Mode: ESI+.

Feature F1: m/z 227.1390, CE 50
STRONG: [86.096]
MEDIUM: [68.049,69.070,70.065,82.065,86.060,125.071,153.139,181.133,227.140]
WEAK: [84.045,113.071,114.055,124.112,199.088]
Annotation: Likely formula C11H18N2O3 ([M+H]+, ion C11H19N2O3+). Likely class: Carboxylic acids and derivatives. (p = 0.87) The spectrum may be mixed. tR 70 s.
Peaks: 227.140 C11H19N2O3+ (precursor); 181.133 C10H17N2O+ (loss of CH2O2); 153.139 C9H17N2+ (loss of C2H2O3); 125.071 C6H9N2O+ (loss of C5H10O2); 114.055 C5H8NO2+ (loss of C6H11NO); 86.096 C5H12N+ (loss of C6H7NO3); 86.060 C4H8NO+ (loss of C7H11NO2); 82.065 C5H8N+ (loss of C6H11NO3); 70.065 C4H8N+ (loss of C7H11NO3); 69.070 C5H9+ (loss of C6H10N2O3); 68.049 C4H6N+ (loss of C7H13NO3)
Chance of each structure for C11H18N2O3 [M+H]+: CCC(C)C1NC(=O)C2C(O)CCN2C1=O 0.08; CCC(C)C1NC(=O)C2CCC(O)N2C1=O 0.05; cyclo(2-Hydroxy-Pro-Leu), CC(C)CC1NC(=O)C2(O)CCCN2C1=O 0.04; Staphyloamide A, CCC(C)C1NC(=O)C2(O)CCCN2C1=O 0.04; CC(C)CC1NC(=O)C2C(O)CCN2C1=O 0.03; none of these 0.76

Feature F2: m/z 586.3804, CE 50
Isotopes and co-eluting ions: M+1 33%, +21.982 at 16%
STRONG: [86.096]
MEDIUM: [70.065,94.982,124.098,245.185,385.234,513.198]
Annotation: Ion formula probably C28H52N5O8+. (p = 0.63). tR 70 s.
Peaks: 385.234 C19H33N2O6+; 245.185 C12H25N2O3+; 86.096 C5H12N+; 70.065 C4H8N+

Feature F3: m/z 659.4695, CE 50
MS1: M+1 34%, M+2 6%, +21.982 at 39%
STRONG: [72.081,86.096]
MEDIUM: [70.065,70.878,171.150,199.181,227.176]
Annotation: Ion formula probably C32H63N6O8+. (p = 0.84). tR 70 s.
Peaks: 227.176 C12H23N2O2+; 199.181 C11H23N2O+; 171.150 C9H19N2O+; 86.096 C5H12N+; 72.081 C4H10N+; 70.065 C4H8N+
Chance of each structure for C16H31N3O4 [2M+H]+: Val-Leu-Val, CC(C)CC(NC(=O)C(N)C(C)C)C(=O)NC(C(=O)O)C(C)C 0.18; Val-Val-Ile, CCC(C)C(NC(=O)C(NC(=O)C(N)C(C)C)C(C)C)C(=O)O 0.08; Val-Ile-Val, CCC(C)C(NC(=O)C(N)C(C)C)C(=O)NC(C(=O)O)C(C)C 0.05; Val-Val-Leu, CC(C)CC(NC(=O)C(NC(=O)C(N)C(C)C)C(C)C)C(=O)O 0.04; none of these 0.65

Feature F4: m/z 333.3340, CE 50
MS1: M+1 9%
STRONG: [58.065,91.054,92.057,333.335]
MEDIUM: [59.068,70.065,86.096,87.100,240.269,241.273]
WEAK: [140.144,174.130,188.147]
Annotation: [M]+ of C23H42N; probably Benzyl-dimethyl-tetradecylammonium, CCCCCCCCCCCCCC[N+](C)(C)Cc1ccccc1 or a near isomer. The selected precursor is its M+1 isotope peak. (p = 0.74). tR 70 s.

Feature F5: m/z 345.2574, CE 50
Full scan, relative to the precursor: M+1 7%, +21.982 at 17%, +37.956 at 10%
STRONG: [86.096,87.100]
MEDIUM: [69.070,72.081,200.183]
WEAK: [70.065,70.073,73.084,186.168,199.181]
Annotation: [M+H]+ of C17H33N3O4; a weak lead is Leu-Ile-Val, CCC(C)C(NC(=O)C(N)CC(C)C)C(=O)NC(C(=O)O)C(C)C or something close to it. The selected precursor is its M+1 isotope peak. (p = 0.51). tR 70 s.

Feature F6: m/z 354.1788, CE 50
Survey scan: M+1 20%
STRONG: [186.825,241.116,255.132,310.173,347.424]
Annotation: Ion formula C15H29KN3O4+; adduct and structure open. This ion alone may not settle the call. tR 71 s.

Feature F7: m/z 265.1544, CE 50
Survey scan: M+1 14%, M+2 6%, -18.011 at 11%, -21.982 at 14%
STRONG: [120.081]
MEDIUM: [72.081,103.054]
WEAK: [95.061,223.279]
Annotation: [M+H]+ of C14H20N2O3; probably Phenylalanylvaline, CC(C)C(NC(=O)C(N)Cc1ccccc1)C(=O)O or a near isomer. (p = 0.79). tR 71 s.
Peaks: 120.081 C8H10N+ (loss of C6H11NO3); 103.054 C8H7+ (loss of C6H14N2O3); 72.081 C4H10N+ (loss of C10H11NO3)
Chance of each structure for C14H20N2O3 [M+H]+: Phenylalanylvaline, CC(C)C(NC(=O)C(N)Cc1ccccc1)C(=O)O 0.79; none of these 0.21

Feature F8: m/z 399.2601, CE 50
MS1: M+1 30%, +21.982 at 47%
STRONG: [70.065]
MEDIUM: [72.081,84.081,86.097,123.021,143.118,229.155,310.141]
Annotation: [M+H]+ of C19H34N4O5; a weak lead is CCC(C)C(NC(=O)C1CCCN1C(=O)C(NC(=O)C(C)N)C(C)C)C(=O)O or something close to it. (p = 0.52). tR 71 s.
Peaks: 229.155 C11H21N2O3+ (loss of C8H14N2O2); 143.118 C7H15N2O+; 86.097 C5H12N+; 84.081 C5H10N+; 72.081 C4H10N+; 70.065 C4H8N+
Chance of each structure for C19H34N4O5 [M+H]+: CCC(C)C(NC(=O)C1CCCN1C(=O)C(NC(=O)C(C)N)C(C)C)C(=O)O 0.19; CC(C)CC(NC(=O)C1CCCN1C(=O)C(NC(=O)C(C)N)C(C)C)C(=O)O (in silico) 0.03; none of these 0.78

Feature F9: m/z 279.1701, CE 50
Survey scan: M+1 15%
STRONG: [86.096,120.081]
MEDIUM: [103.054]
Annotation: [M+H]+ of C15H22N2O3; a weak lead is H-Phe-Leu-OH, CC(C)CC(NC(=O)C(N)Cc1ccccc1)C(=O)O or something close to it. Likely class: Carboxylic acids and derivatives. (p = 0.55). tR 71 s.
Peaks: 120.081 C8H10N+ (loss of C7H13NO3); 103.054 C8H7+ (loss of C7H16N2O3); 86.096 C5H12N+ (loss of C10H11NO3)

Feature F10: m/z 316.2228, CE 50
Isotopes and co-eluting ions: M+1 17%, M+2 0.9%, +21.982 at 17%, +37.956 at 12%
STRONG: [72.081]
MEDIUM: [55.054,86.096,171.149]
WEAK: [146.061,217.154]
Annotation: [M+H]+ of C15H29N3O4; probably CC(C)C(N)C(=O)NC(C(=O)NC(C(=O)O)C(C)C)C(C)C or a near isomer. (p = 0.77). tR 71 s.
Peaks: 171.149 C9H19N2O+ (loss of C6H11NO3); 86.096 C5H12N+; 72.081 C4H10N+; 55.054 C4H7+
Chance of each structure for C15H29N3O4 [M+H]+: CC(C)C(N)C(=O)NC(C(=O)NC(C(=O)O)C(C)C)C(C)C 0.77; none of these 0.23

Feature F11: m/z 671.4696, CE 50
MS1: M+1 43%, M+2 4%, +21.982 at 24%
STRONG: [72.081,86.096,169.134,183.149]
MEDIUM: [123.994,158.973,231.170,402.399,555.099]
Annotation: By mass alone: 86.096 C5H12N+, 72.081 C4H10N+. Possible markers: 86.096 (leucine or isoleucine immonium). tR 71 s.

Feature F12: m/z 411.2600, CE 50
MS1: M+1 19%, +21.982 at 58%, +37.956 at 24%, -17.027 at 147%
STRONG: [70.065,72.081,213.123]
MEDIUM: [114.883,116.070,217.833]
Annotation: [M+H]+ of C20H34N4O5; a weak lead is CC(C)C(N)C(=O)NC(C(=O)N1CCCC1C(=O)N1CCCC1C(=O)O)C(C)C or something close to it. (p = 0.53). tR 72 s.
Peaks: 213.123 C10H17N2O3+ (loss of C10H18N2O2); 116.070 C5H10NO2+; 72.081 C4H10N+; 70.065 C4H8N+
Chance of each structure for C20H34N4O5 [M+H]+: CC(C)C(N)C(=O)NC(C(=O)N1CCCC1C(=O)N1CCCC1C(=O)O)C(C)C 0.48; none of these 0.52

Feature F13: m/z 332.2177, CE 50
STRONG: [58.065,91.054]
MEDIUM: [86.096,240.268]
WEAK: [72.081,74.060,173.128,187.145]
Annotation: Likely formula C15H29N3O5 ([M+H]+, ion C15H30N3O5+). Likely class: Carboxylic acids and derivatives. This scan alone may not settle the call. (p = 0.93) The spectrum may be mixed. tR 72 s.
Peaks: 187.145 C9H19N2O2+ (loss of C6H11NO3); 91.054 C7H7+; 86.096 C5H12N+; 58.065 C3H8N+

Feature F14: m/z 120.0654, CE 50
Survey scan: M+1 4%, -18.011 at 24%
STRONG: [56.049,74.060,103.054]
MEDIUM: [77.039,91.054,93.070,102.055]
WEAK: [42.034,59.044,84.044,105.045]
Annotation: Ion formula C4H10NO3+; adduct and structure open. tR 72 s.

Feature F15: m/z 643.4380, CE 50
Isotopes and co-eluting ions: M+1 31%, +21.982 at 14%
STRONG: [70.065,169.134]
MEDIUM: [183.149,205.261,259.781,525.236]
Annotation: By mass alone: 169.134 C9H17N2O+, 70.065 C4H8N+. Possible markers: 70.065 (proline immonium). Candidate ion formulas, none certain: C31H59N6O8+ (score 0.18, explains 63%). tR 72 s.

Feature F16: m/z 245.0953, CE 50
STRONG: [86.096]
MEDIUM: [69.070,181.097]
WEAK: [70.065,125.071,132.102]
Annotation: Likely formula C10H16N2O3S ([M+H]+, ion C10H17N2O3S+). (p = 0.76) The spectrum may be mixed. tR 73 s.
Peaks: 181.097 C9H13N2O2+ (loss of CH4OS); 86.096 C5H12N+ (loss of C5H5NO3S); 69.070 C5H9+ (loss of C5H8N2O3S)
Chance of each structure for C10H16N2O3S [M+H]+: Cyclo(L-Pro-OMet), C[S+]([O-])CCC1NC(=O)C2CCCN2C1=O 0.15; none of these 0.85

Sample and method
Acquired on: Thermo Orbitrap Exploris 240
Run type: pooled QC
Sample metadata: material: Bacterial cells
Project: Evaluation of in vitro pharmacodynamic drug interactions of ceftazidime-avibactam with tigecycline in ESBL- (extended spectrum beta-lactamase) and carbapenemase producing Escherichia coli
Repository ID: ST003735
